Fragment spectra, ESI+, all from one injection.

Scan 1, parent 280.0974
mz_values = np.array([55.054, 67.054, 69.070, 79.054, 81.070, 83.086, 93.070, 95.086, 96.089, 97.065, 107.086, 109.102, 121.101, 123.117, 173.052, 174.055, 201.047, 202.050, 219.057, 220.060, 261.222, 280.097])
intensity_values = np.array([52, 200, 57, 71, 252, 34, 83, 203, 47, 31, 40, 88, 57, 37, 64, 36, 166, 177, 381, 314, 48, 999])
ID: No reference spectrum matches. Formula: undetermined. Precursor loses C6H6 to 202.050. Fragments with one fitting formula: 95.086 C7H11+, 93.070 C7H9+, 83.086 C6H11+, 81.070 C6H9+, 79.054 C6H7+, 69.070 C5H9+, 67.054 C5H7+, 55.054 C4H7+. It comes off at 437 s.

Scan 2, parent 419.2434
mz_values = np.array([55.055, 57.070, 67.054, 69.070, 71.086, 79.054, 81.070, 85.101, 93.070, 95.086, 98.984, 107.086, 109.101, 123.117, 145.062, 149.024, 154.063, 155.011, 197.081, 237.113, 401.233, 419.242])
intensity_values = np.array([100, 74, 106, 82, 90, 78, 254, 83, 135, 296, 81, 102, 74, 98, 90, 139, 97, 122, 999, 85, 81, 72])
ion = ["C4H7+", "C4H9+", "C5H7+", "C5H9+", "C5H11+", "C6H7+", "C6H9+", "C6H13+", "C7H9+", "C7H11+", "", "C8H11+", "C8H13+", "C9H15+", "", "C8H5O3+", "", "", "C10H13O4+", "C13H17O4+", "C24H33O5+", "precursor"]
ID: Likely formula C24H34O6 ([M+H]+, ion C24H35O6+). Likely class: Prenol lipids. It comes off at 444 s.
Possible structures for C24H34O6 [M+H]+ (probability): 0.11 COC1=C(OC)C(=O)C(CC=C(C)CCC=C(C)CCCC(C)C(=O)O)=C(C)C1=O (in silico) | 0.89 other

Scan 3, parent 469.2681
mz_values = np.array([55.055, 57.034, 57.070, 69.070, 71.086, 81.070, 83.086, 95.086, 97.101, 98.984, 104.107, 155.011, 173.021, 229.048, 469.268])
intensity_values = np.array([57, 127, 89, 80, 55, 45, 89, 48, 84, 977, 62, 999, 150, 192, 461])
ion = ["C4H7+", "C3H5O+", "C4H9+", "C5H9+", "C5H11+", "C6H9+", "C6H11+", "C7H11+", "C7H13+", "C2H4KO2+", "C5H14NO+", "C5H8KO3+", "C5H10KO4+", "C8H14KO5+", "precursor"]
ID: Likely formula C22H42N2O6 ([M+K]+, ion C22H42KN2O6+). This ion alone may not settle the call. It comes off at 446 s.

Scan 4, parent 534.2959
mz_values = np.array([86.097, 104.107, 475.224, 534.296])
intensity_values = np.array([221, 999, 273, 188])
ion = ["C5H12N+", "C5H14NO+", "C21H41KO7P+", "precursor"]
ID: Likely the lipid LPC 16:0 (C24H50NO7P, [M+K]+). It comes off at 447 s.

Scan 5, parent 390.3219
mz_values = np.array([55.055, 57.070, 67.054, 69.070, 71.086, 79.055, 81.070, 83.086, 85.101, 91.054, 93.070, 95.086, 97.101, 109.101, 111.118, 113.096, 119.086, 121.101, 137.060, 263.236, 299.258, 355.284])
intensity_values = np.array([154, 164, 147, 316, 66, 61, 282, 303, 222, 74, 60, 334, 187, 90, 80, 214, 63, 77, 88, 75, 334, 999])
ion = ["C4H7+", "C4H9+", "C5H7+", "C5H9+", "C5H11+", "C6H7+", "C6H9+", "C6H11+", "C6H13+", "C7H7+", "C7H9+", "C7H11+", "C7H13+", "C8H13+", "C8H15+", "C7H13O+", "C9H11+", "C9H13+", "C8H9O2+", "", "C18H35O3+", "C21H39O4+"]
ID: A weak lead: MG 18:1;O, C21H40O5, [M+NH4]+. It comes off at 450 s.

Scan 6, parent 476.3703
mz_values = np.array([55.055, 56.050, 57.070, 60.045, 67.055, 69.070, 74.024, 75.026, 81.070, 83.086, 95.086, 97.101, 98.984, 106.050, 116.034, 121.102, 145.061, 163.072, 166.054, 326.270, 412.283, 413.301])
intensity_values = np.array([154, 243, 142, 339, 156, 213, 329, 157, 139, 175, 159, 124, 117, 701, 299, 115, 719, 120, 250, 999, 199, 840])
ion = ["C4H7+", "C3H6N+", "C4H9+", "C2H6NO+", "C5H7+", "C5H9+", "C2H4NO2+", "", "C6H9+", "C6H11+", "C7H11+", "C7H13+", "", "C3H8NO3+", "C4H6NO3+", "C9H13+", "C5H9N2O3+", "C5H11N2O4+", "", "C19H36NO3+", "", "C22H41N2O5+"]
ID: Likely formula C24H46N2O6 ([M+NH4]+, ion C24H50N3O6+). It comes off at 451 s.

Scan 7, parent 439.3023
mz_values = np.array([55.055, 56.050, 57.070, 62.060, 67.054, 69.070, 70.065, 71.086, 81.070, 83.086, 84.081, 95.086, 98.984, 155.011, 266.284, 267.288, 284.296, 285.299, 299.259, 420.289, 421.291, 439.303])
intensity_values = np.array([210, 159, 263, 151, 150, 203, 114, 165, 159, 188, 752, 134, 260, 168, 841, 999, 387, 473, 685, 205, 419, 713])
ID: Ion formula C21H45NO6P+; adduct and structure open. Likely class: Glycerophospholipids. The selected precursor is its M+1 isotope peak. It comes off at 455 s.

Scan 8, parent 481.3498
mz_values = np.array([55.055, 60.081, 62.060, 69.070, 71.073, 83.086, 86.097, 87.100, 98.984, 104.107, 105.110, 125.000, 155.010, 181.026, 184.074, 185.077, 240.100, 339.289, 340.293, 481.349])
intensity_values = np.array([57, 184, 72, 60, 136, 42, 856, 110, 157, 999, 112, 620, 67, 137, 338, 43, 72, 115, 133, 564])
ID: Tentative composition C24H51NO6P+. The selected precursor is its M+1 isotope peak. It comes off at 455 s.

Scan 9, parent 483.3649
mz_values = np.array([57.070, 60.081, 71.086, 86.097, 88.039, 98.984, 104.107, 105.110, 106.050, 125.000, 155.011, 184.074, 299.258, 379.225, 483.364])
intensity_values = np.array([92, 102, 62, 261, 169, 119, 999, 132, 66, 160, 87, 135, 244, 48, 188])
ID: Likely the lipid LPC O-16:0 (C24H52NO6P, [M+H]+). The selected precursor is its M+1 isotope peak. It comes off at 457 s.

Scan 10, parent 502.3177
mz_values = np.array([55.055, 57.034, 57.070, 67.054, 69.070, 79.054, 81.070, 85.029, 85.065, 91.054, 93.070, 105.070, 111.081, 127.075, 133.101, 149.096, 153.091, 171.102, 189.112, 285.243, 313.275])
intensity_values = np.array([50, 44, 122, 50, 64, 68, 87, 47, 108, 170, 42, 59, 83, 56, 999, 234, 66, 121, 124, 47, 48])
ion = ["C4H7+", "C3H5O+", "C4H9+", "C5H7+", "C5H9+", "C6H7+", "C6H9+", "C4H5O2+", "C5H9O+", "C7H7+ benzyl/tropylium", "C7H9+", "C8H9+", "C7H11O+", "C7H11O2+", "C10H13+", "C10H13O+", "C9H13O2+", "C9H15O3+", "C9H17O4+", "C17H33O3+", "C19H37O3+"]
ID: [M+NH4]+ of C29H40O6, probably CCCc1ccc(C2OC(C(O)CO)C3OC(c4ccc(CCC)cc4)OC(CCC)C3O2)cc1. Likely class: Benzene and substituted derivatives. It comes off at 457 s.
Possible structures for C29H40O6 [M+NH4]+ (probability): 0.80 CCCc1ccc(C2OC(C(O)CO)C3OC(c4ccc(CCC)cc4)OC(CCC)C3O2)cc1 | 0.20 other

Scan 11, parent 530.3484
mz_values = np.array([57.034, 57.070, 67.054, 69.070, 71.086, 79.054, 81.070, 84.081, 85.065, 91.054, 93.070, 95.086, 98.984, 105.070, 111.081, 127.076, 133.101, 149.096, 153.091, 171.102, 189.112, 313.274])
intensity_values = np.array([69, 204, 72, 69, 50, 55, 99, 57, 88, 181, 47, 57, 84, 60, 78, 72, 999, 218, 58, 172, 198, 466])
ion = ["C3H5O+", "C4H9+", "C5H7+", "C5H9+", "C5H11+", "C6H7+", "C6H9+", "", "C5H9O+", "C7H7+", "C7H9+", "C7H11+", "", "C8H9+", "C7H11O+", "C7H11O2+", "C10H13+", "C10H13O+", "C9H13O2+", "C9H15O3+", "C9H17O4+", "C19H37O3+"]
ID: Likely formula C31H44O6 ([M+NH4]+, ion C31H48NO6+). It comes off at 458 s.

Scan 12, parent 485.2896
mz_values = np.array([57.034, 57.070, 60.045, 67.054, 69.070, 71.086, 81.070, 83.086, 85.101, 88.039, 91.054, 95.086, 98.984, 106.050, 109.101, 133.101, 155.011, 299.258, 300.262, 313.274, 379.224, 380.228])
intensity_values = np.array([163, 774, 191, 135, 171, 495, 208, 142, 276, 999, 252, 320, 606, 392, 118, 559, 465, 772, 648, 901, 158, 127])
ion = ["C3H5O+", "C4H9+", "", "C5H7+", "C5H9+", "C5H11+", "C6H9+", "C6H11+", "C6H13+", "", "C7H7+", "C7H11+", "H4O4P+", "", "C8H13+", "C10H13+", "C3H8O5P+", "C18H35O3+", "", "C19H37O3+", "C18H36O6P+", ""]
ID: Tentative composition C22H46O9P+. It comes off at 460 s.

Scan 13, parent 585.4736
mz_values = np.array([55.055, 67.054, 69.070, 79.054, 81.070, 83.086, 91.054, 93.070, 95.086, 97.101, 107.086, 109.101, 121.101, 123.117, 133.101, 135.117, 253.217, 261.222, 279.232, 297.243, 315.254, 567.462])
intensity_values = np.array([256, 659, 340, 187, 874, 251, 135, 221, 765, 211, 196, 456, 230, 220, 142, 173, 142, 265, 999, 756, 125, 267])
ion = ["C4H7+", "C5H7+", "C5H9+", "C6H7+", "C6H9+", "C6H11+", "C7H7+", "C7H9+", "C7H11+", "C7H13+", "C8H11+", "C8H13+", "C9H13+", "C9H15+", "C10H13+", "C10H15+", "C16H29O2+", "C18H29O+", "C18H31O2+", "C18H33O3+", "C18H35O4+", "C34H63O6+"]
ID: Tentative composition C34H65O7+. It comes off at 461 s.

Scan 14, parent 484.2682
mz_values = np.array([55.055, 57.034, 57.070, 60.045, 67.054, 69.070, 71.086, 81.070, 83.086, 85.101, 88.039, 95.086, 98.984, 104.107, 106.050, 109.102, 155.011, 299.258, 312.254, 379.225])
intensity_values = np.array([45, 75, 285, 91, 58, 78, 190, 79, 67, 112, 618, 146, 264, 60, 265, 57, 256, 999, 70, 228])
ion = ["C4H7+", "C3H5O+", "C4H9+", "C2H6NO+", "C5H7+", "C5H9+", "C5H11+", "C6H9+", "C6H11+", "C6H13+", "C3H6NO2+", "C7H11+", "H4O4P+", "C5H14NO+", "C3H8NO3+", "C8H13+", "C3H8O5P+", "C18H35O3+", "C18H34NO3+", "C18H36O6P+"]
ID: A weak lead: LPS 15:0, C21H42NO9P, [M+H]+. It comes off at 462 s.

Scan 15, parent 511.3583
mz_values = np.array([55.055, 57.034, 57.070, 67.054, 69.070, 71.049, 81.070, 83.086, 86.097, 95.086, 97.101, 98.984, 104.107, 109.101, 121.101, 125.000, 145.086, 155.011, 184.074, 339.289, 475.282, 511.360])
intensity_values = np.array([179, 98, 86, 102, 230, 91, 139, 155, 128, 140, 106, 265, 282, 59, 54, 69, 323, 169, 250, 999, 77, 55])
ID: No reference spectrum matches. Formula: undetermined. Fragments with one fitting formula: 145.086 C7H13O3+, 121.101 C9H13+, 109.101 C8H13+, 104.107 C5H14NO+, 97.101 C7H13+, 95.086 C7H11+, 86.097 C5H12N+, 83.086 C6H11+, 81.070 C6H9+, 71.049 C4H7O+, 69.070 C5H9+, 67.054 C5H7+, 57.070 C4H9+, 57.034 C3H5O+, 55.055 C4H7+. Often a marker: 104.107 (choline); isomers are possible. It comes off at 465 s.

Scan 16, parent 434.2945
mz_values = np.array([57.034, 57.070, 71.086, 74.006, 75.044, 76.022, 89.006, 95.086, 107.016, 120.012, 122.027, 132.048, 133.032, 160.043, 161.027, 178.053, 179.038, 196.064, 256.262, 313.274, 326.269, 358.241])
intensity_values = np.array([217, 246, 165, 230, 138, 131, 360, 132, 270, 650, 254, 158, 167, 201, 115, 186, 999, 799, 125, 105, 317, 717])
ion = ["C3H5O+", "C4H9+", "C5H11+", "C2H4NS+", "C3H7O2+", "C2H6NS+", "C3H5OS+", "C7H11+", "C3H7O2S+", "C3H6NO2S+", "C3H8NO2S+", "C5H10NOS+", "C5H9O2S+", "C6H10NO2S+", "C6H9O3S+", "C6H12NO3S+", "C6H11O4S+", "C6H14NO4S+", "", "C19H37O3+", "C19H36NO3+", "C19H36NO3S+"]
ID: [M+H]+ of C22H43NO5S; a weak lead is CCCCCCCCCCCCCCCC(=O)NC(CSCC(O)CO)C(=O)O or something close to it. It comes off at 468 s.
Possible structures for C22H43NO5S [M+H]+ (probability): 0.51 CCCCCCCCCCCCCCCC(=O)NC(CSCC(O)CO)C(=O)O | 0.09 CCCCCCCCCCCCCCCC(=O)NC(CSC(CO)CO)C(=O)O | 0.40 other

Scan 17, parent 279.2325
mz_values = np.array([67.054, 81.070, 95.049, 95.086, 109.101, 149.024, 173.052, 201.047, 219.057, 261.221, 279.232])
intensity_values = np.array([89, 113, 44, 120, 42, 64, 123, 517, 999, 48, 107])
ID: Ion formula C18H31O2+; adduct and structure open. It comes off at 474 s.

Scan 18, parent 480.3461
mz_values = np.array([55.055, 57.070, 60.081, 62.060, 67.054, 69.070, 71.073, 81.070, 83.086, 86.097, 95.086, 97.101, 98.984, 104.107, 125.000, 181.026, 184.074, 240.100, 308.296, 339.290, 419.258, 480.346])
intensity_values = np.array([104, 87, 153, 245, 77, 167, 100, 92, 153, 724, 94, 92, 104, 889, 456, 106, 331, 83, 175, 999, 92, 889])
ion = ["C4H7+", "C4H9+", "C3H10N+", "C2H8NO+", "C5H7+", "C5H9+", "", "C6H9+", "C6H11+", "C5H12N+", "C7H11+", "C7H13+", "H4O4P+", "C5H14NO+", "C2H6O4P+", "C5H10O5P+", "C5H15NO4P+", "C8H19NO5P+", "C20H38NO+", "C21H39O3+", "", "precursor"]
ID: Likely the lipid LPC O-16:1 (C24H50NO6P, [M+H]+). It comes off at 475 s.

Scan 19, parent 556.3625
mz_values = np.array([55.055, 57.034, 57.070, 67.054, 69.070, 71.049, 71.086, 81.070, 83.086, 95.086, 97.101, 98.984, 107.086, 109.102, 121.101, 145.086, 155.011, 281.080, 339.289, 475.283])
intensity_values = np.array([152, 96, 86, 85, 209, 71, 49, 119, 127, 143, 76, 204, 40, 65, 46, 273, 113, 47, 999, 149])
ion = ["C4H7+", "C3H5O+", "C4H9+", "C5H7+", "C5H9+", "C4H7O+", "C5H11+", "C6H9+", "C6H11+", "C7H11+", "C7H13+", "H4O4P+", "C8H11+", "C8H13+", "C9H13+", "C7H13O3+", "C3H8O5P+", "C10H18O7P+", "C21H39O3+", "C24H44O7P+"]
ID: Likely the lipid LPG 20:1 (C26H51O9P, [M+NH4]+). It comes off at 477 s.

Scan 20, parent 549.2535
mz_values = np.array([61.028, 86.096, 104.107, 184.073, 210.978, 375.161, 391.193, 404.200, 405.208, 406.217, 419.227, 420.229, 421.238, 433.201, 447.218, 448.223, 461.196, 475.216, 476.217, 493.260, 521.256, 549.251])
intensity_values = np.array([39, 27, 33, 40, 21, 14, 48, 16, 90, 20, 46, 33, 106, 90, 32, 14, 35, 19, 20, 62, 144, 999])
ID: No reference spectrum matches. Formula: undetermined. Fragments with one fitting formula: 104.107 C5H14NO+, 86.096 C5H12N+, 61.028 C2H5O2+. Often a marker: 104.107 (choline); isomers are possible. It comes off at 478 s.

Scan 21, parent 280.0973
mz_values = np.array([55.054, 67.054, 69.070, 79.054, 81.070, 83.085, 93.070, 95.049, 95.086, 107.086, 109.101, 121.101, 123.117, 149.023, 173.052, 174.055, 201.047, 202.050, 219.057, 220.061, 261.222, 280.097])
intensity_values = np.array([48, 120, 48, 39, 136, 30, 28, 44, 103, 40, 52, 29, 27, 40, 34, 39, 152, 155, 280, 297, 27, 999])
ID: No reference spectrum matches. Formula: undetermined. Precursor loses C6H6 to 202.050. Fragments with one fitting formula: 95.086 C7H11+, 95.049 C6H7O+, 93.070 C7H9+, 83.085 C6H11+, 81.070 C6H9+, 79.054 C6H7+, 69.070 C5H9+, 67.054 C5H7+, 55.054 C4H7+. It comes off at 479 s.

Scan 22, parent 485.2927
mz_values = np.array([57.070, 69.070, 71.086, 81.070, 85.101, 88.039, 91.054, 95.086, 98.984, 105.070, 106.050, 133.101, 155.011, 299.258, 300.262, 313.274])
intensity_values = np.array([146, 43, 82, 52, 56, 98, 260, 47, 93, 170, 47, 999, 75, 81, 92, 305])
ion = ["C4H9+", "C5H9+", "C5H11+", "C6H9+", "C6H13+", "", "C7H7+", "C7H11+", "", "C8H9+", "", "C10H13+", "", "C18H35O3+", "", ""]
ID: Tentative composition C29H41O6+. This ion alone may not settle the call. It comes off at 481 s.

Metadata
Organism or sample type: Mus musculus
MS platform: Q Exactive
Method: Q Exactive
Strain: C57BL/6J
Material: feces
Dataset: Hyperglycemic Gut Antibiotic Resilience
Keywords: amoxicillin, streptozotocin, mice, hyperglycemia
